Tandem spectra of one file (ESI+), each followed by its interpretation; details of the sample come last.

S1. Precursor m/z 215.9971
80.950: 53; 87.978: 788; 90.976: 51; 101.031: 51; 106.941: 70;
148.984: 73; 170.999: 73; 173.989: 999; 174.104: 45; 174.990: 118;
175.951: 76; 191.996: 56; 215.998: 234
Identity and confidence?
Reads as inorganic or metal-containing ion. This scan alone may not settle the call. (p = 0.75). Eluted at 14.3 min.

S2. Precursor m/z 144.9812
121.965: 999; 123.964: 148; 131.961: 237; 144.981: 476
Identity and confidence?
Reads as inorganic or metal-containing ion. (p = 0.80). Eluted at 14.3 min.

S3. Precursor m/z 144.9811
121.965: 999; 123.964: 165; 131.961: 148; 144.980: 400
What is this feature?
Reads as inorganic or metal-containing ion. (p = 0.80). Eluted at 14.3 min.

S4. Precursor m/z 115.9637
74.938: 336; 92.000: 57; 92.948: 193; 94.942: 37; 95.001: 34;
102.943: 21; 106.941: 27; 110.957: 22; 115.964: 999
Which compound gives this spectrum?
Reads as inorganic or metal-containing ion. (p = 0.80). Eluted at 14.7 min.

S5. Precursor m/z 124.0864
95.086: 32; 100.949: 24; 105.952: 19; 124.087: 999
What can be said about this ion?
Ion formula probably C6H10N3+. This scan alone may not settle the call. Eluted at 14.4 min.

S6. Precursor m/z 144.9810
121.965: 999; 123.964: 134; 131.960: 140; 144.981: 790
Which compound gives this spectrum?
Reads as inorganic or metal-containing ion. (p = 0.80). Eluted at 14.6 min.

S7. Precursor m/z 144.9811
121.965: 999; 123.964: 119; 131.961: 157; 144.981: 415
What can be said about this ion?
Reads as inorganic or metal-containing ion. (p = 0.80). Eluted at 14.4 min.

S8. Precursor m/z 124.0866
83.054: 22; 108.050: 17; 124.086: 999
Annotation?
Composition C6H10N3+; not identified further. This scan alone may not settle the call. Eluted at 14.4 min.

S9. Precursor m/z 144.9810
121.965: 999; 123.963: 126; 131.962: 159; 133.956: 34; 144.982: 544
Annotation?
Reads as inorganic or metal-containing ion. (p = 0.80). Eluted at 14.3 min.

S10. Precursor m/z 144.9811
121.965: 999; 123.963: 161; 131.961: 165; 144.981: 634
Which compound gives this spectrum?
Reads as inorganic or metal-containing ion. (p = 0.80). Eluted at 14.5 min.

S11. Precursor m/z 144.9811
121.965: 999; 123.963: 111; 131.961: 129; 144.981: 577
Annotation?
Reads as inorganic or metal-containing ion. (p = 0.80). Eluted at 14.4 min.

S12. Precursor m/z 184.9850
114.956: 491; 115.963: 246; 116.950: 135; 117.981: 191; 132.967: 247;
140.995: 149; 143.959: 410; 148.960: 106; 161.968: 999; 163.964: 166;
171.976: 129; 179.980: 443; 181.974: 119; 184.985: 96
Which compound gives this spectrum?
Reads as inorganic or metal-containing ion. (p = 0.80). Eluted at 14.7 min.

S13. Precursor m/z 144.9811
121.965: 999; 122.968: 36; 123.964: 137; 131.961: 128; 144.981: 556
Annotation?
Reads as inorganic or metal-containing ion. (p = 0.80). Eluted at 14.3 min.

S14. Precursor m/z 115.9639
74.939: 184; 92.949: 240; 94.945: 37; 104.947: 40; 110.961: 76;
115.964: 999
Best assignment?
Reads as inorganic or metal-containing ion. (p = 0.80). Eluted at 14.7 min.

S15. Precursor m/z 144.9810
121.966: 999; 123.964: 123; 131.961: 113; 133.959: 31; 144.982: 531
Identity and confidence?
Reads as inorganic or metal-containing ion. (p = 0.80). Eluted at 14.4 min.

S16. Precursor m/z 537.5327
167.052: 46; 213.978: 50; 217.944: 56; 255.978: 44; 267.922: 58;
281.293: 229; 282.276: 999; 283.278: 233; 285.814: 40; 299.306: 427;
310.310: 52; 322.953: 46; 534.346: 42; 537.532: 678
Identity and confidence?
Tentatively N-[2-(hexadecanoylamino)ethyl]hexadecanamide, CCCCCCCCCCCCCCCC(=O)NCCNC(=O)CCCCCCCCCCCCCCC or a related isomer (C34H68N2O2, [M+H]+). Likely class: Fatty Acyls. This scan alone may not settle the call. (p = 0.59). Eluted at 14.3 min.
Annotated peaks: 537.532: C34H69N2O2+ precursor; 310.310: C20H40NO+; 299.306: C18H39N2O+; 282.276: C18H36NO+; 281.293: C18H37N2+
Chance of each structure for C34H68N2O2 [M+H]+: N-[2-(hexadecanoylamino)ethyl]hexadecanamide, CCCCCCCCCCCCCCCC(=O)NCCNC(=O)CCCCCCCCCCCCCCC 0.59; something else 0.41

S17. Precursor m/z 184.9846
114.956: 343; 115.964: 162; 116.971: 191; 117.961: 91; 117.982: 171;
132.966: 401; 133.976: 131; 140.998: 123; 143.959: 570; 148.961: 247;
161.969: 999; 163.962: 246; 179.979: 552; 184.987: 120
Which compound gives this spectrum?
Reads as inorganic or metal-containing ion. (p = 0.80). Eluted at 14.7 min.

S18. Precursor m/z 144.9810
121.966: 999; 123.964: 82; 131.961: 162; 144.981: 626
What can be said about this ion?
Reads as inorganic or metal-containing ion. (p = 0.80). Eluted at 14.3 min.

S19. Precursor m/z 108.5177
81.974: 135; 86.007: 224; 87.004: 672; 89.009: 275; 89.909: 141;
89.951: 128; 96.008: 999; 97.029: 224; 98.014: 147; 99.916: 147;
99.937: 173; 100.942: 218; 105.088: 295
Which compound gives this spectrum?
Unassigned. Eluted at 14.7 min.

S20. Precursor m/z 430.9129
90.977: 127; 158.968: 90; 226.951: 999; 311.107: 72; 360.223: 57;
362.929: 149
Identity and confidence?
Reads as inorganic or metal-containing ion. (p = 0.80). Eluted at 14.6 min.

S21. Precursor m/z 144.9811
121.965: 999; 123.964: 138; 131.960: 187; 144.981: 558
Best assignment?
Reads as inorganic or metal-containing ion. (p = 0.80). Eluted at 14.4 min.

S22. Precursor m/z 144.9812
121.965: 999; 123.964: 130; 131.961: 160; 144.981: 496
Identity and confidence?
Reads as inorganic or metal-containing ion. (p = 0.80). Eluted at 14.4 min.

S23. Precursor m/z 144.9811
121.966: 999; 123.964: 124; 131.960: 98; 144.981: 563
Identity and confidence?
Reads as inorganic or metal-containing ion. (p = 0.80). Eluted at 14.5 min.

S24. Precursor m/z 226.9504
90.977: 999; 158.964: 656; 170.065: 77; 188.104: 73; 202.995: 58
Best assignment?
Likely salt cluster ion: C3HO4F3Na3+. This scan alone may not settle the call. (p = 0.95). Eluted at 14.5 min.

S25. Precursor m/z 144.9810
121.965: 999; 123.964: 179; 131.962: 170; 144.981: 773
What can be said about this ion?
Reads as inorganic or metal-containing ion. (p = 0.80). Eluted at 14.3 min.

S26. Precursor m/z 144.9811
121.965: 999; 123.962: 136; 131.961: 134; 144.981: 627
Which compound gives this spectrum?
Reads as inorganic or metal-containing ion. (p = 0.80). Eluted at 14.4 min.

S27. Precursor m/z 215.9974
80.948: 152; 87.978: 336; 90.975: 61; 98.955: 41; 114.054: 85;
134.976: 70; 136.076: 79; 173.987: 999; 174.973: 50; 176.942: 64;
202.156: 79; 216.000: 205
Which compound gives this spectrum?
Reads as inorganic or metal-containing ion. This scan alone may not settle the call. (p = 0.77). Eluted at 14.3 min.

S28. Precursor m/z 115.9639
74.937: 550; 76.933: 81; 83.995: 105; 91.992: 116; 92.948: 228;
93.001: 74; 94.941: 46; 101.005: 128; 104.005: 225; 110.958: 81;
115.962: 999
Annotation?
Reads as inorganic or metal-containing ion. This scan alone may not settle the call. (p = 0.67). Eluted at 14.7 min.

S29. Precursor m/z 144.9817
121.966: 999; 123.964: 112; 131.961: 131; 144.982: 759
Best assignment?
Reads as inorganic or metal-containing ion. (p = 0.80). Eluted at 14.6 min.

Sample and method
Source: Citrus sinensis
MS platform: maXis 4G
Study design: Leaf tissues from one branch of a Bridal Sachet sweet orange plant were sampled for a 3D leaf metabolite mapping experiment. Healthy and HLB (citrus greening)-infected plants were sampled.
Material: leaf
Extract: ethanol (100%)
Title: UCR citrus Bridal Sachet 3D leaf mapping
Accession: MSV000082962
